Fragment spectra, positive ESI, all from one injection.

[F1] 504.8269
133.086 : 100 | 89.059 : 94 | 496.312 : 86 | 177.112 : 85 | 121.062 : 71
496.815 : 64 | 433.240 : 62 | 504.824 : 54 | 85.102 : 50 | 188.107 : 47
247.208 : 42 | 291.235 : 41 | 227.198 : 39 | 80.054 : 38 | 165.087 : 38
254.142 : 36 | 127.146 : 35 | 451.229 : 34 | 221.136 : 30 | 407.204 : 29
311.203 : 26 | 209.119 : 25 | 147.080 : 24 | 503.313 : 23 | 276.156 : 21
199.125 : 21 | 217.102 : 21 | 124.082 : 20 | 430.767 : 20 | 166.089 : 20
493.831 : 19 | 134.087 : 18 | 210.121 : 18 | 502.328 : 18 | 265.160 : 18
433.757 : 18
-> Small ions: 89.059 C4H9O2+. Possible markers: 89.059 (polyethylene glycol unit). Eluted at 379 s.

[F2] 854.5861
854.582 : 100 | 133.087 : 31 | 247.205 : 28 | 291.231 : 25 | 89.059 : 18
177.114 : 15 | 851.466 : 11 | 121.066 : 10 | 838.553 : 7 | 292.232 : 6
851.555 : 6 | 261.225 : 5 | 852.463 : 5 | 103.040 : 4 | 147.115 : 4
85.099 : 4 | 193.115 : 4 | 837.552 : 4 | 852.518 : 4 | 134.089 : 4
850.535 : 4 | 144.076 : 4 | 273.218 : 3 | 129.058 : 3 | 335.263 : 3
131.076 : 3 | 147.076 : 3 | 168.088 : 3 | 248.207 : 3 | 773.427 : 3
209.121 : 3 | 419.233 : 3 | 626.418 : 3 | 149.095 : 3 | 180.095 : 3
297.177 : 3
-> Ion formula probably C43H84NO15+. This scan alone may not settle the call. Eluted at 379 s.

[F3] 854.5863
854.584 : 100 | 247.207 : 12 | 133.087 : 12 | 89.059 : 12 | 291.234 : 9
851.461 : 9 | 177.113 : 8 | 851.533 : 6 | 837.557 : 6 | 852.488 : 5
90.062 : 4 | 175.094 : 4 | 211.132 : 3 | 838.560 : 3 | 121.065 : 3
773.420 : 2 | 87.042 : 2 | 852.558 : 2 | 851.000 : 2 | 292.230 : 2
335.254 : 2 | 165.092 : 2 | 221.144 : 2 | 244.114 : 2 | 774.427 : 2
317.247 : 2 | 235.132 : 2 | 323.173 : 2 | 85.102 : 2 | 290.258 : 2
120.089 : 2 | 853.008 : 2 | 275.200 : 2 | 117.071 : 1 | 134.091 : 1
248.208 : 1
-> Ion formula probably C43H84NO15+. This scan alone may not settle the call. Eluted at 380 s.

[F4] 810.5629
810.557 : 100 C41H80NO14+ precursor | 133.086 : 34 | 89.060 : 27 C4H9O2+ | 247.208 : 25 | 291.232 : 24 C19H31O2+
807.430 : 14 | 248.210 : 11 | 177.113 : 10 | 793.534 : 10 C41H77O14+ (loss of NH3) | 729.409 : 8
221.140 : 7 C13H19NO2+• | 149.095 : 7 C10H13O+ | 808.456 : 7 | 121.064 : 6 C8H9O+ | 135.084 : 6
807.518 : 6 | 273.221 : 5 C19H29O+ | 87.044 : 5 C4H7O2+ | 335.263 : 5 | 209.111 : 5
165.094 : 5 | 309.187 : 4 | 331.172 : 4 | 463.255 : 4 C22H39O10+ | 88.901 : 4
177.092 : 4 | 292.233 : 4 | 103.039 : 4 C4H7O3+ | 85.100 : 3 C6H13+ | 228.185 : 3
347.167 : 3 | 689.384 : 3 | 289.256 : 3 | 263.144 : 3 C19H19O+ | 323.175 : 3
171.061 : 3
-> Ion formula probably C41H80NO14+. This scan alone may not settle the call. Eluted at 380 s.

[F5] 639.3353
639.337 : 100 C31H52NaO12+ precursor | 579.318 : 25 C31H47O10+ (loss of H5NaO2) | 636.908 : 19 | 519.295 : 19 C29H43O8+ | 459.271 : 17 C25H40NaO6+
637.362 : 17 | 637.409 : 17 | 133.086 : 15 | 177.112 : 13 C8H17O4+ | 580.322 : 12
628.897 : 11 | 89.060 : 9 C4H9O2+ | 85.100 : 9 | 520.299 : 8 | 247.209 : 7
399.253 : 6 | 144.077 : 6 | 227.203 : 5 | 121.066 : 5 | 166.091 : 5
460.279 : 5 C25H41NaO6+• | 175.147 : 5 C13H19+ | 221.137 : 5 C10H21O5+ | 565.317 : 4 | 122.065 : 4
291.232 : 4 C19H31O2+ | 628.389 : 4 | 119.086 : 4 C9H11+ | 147.114 : 4 | 517.318 : 4
161.135 : 4 | 131.086 : 4 C10H11+ | 577.331 : 4 C30H50NaO9+ (loss of CH2O3) | 339.234 : 4 | 553.306 : 4
581.318 : 3
-> Ion formula probably C31H52NaO12+. Eluted at 380 s.

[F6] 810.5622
810.555 : 100 C41H80NO14+ precursor | 133.086 : 26 | 291.232 : 23 C19H31O2+ | 247.205 : 21 C17H27O+ | 89.060 : 17 C4H9O2+
177.111 : 16 C8H17O4+ | 807.471 : 11 | 808.438 : 10 | 729.403 : 10 | 808.514 : 10
793.526 : 9 C41H77O14+ (loss of NH3) | 131.074 : 7 | 248.211 : 6 | 103.039 : 5 C4H7O3+ | 87.043 : 5
221.136 : 5 | 85.100 : 5 C6H13+ | 749.397 : 5 | 175.098 : 5 C11H13NO+• | 631.344 : 5
199.091 : 5 | 794.542 : 5 | 806.517 : 5 | 121.062 : 5 | 292.237 : 5
750.422 : 4 | 313.280 : 4 | 81.071 : 4 | 159.117 : 3 C12H15+ | 273.222 : 3 C19H29O+
367.263 : 3 C25H35O2+ | 335.263 : 3 | 808.031 : 3 | 191.106 : 3 C12H15O2+ | 113.059 : 3 C6H9O2+
149.094 : 3
-> Tentatively CCCCCCCCCc1ccc(OCCOCCOCCOCCOCCOCCOCCOCCOCCOCCOCCOCCOCCO)cc1 (C41H76O14, [M+NH4]+). This scan alone may not settle the call. Eluted at 380 s.
Candidates for C41H76O14 [M+NH4]+, with the chance of each: CCCCCCCCCc1ccc(OCCOCCOCCOCCOCCOCCOCCOCCOCCOCCOCCOCCOCCO)cc1, p=0.62; not listed, p=0.38

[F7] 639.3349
639.333 : 100 C31H52NaO12+ precursor | 579.317 : 22 C31H47O10+ (loss of H5NaO2) | 459.271 : 15 C25H40NaO6+ | 637.349 : 12 | 519.292 : 11
637.402 : 10 | 89.060 : 9 C4H9O2+ | 580.317 : 9 C29H49NaO10+• | 636.907 : 9 | 399.253 : 9
133.085 : 8 | 628.386 : 6 | 517.313 : 6 | 636.354 : 5 | 291.237 : 5
577.333 : 5 C30H50NaO9+ (loss of CH2O3) | 460.273 : 5 | 221.131 : 4 C17H17+ | 520.293 : 4 | 227.206 : 4
553.298 : 4 | 117.092 : 4 | 177.113 : 4 | 168.107 : 3 | 165.091 : 3 C10H13O2+
309.193 : 3 | 401.265 : 3 C23H38NaO4+ | 196.108 : 3 C11H16O3+• | 495.264 : 3 | 578.340 : 3 C30H51NaO9+•
124.083 : 3 | 131.087 : 3 | 303.145 : 3 C14H23O7+ | 335.253 : 3 C19H36NaO3+ | 408.215 : 3 C22H32O7+•
161.135 : 3
-> Ion formula probably C31H52NaO12+. Eluted at 381 s.

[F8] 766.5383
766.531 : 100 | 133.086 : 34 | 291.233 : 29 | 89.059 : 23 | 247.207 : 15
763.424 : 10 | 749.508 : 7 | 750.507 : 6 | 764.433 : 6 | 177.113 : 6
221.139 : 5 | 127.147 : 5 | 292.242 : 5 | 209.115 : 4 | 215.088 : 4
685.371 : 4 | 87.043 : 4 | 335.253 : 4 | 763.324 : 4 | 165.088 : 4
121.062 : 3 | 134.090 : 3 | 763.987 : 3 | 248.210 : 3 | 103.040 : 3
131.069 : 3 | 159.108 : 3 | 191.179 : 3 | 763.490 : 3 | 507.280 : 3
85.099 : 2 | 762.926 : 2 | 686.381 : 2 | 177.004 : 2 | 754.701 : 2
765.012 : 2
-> Neutral losses: NH3 to 749.508. Small ions: 127.147 C9H19+, 89.059 C4H9O2+, 87.043 C4H7O2+. Possible markers: 89.059 (polyethylene glycol unit). Eluted at 381 s.

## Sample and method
Sample origin: Homo sapiens
Instrument: maXis
Study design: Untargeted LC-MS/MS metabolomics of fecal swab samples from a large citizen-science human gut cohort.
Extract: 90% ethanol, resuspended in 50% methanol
Clinical group: healthy
Material: feces
Dataset: AmericanGut3K dataset
